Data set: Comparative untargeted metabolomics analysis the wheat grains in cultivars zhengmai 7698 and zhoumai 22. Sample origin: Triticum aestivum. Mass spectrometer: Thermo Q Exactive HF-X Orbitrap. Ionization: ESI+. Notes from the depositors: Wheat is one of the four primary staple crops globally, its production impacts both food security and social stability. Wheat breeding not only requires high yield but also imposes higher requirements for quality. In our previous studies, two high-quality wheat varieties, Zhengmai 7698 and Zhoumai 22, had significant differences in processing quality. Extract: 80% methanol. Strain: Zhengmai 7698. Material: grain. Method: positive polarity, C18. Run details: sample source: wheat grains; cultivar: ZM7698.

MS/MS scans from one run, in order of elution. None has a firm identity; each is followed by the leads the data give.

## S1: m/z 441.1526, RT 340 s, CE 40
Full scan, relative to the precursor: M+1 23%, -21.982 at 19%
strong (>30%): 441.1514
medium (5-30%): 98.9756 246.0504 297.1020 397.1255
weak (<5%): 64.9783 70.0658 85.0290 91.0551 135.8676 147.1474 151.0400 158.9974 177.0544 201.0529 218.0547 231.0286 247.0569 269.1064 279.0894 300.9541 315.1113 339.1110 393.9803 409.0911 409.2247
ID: Small ions: 91.0551 C7H7+, 85.0290 C4H5O2+, 70.0658 C4H8N+. No formula scored well. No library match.

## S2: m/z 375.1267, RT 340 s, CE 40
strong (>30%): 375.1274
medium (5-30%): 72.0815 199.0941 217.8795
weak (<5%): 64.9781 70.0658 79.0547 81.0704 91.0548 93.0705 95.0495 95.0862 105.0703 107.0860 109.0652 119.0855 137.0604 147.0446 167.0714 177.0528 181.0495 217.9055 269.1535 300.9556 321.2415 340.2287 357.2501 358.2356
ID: Precursor loses C6H8O6 to 199.0941. Small ions: 167.0714 C9H11O3+, 137.0604 C8H9O2+, 119.0855 C9H11+, 109.0652 C7H9O+, 107.0860 C8H11+, 105.0703 C8H9+, 95.0862 C7H11+, 95.0495 C6H7O+, 93.0705 C7H9+, 91.0548 C7H7+, 81.0704 C6H9+, 79.0547 C6H7+, 72.0815 C4H10N+, 70.0658 C4H8N+. Commonly read as 91.0548 (benzyl or tropylium), 70.0658 (proline immonium), though other structures fit. No formula scored well. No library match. The spectrum may be mixed.

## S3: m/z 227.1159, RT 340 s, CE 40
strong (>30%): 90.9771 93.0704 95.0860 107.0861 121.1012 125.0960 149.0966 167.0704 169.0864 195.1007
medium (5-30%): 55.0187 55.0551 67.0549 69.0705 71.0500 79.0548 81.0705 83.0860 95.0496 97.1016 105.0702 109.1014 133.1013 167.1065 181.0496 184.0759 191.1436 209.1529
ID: Small ions: 149.0966 C10H13O+, 133.1013 C10H13+, 121.1012 C9H13+, 109.1014 C8H13+, 107.0861 C8H11+, 105.0702 C8H9+, 97.1016 C7H13+, 95.0860 C7H11+, 95.0496 C6H7O+, 93.0704 C7H9+, 83.0860 C6H11+, 81.0705 C6H9+, 79.0548 C6H7+, 71.0500 C4H7O+, 69.0705 C5H9+, 67.0549 C5H7+, 55.0551 C4H7+, 55.0187 C3H3O+. No formula scored well. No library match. The spectrum may be mixed.
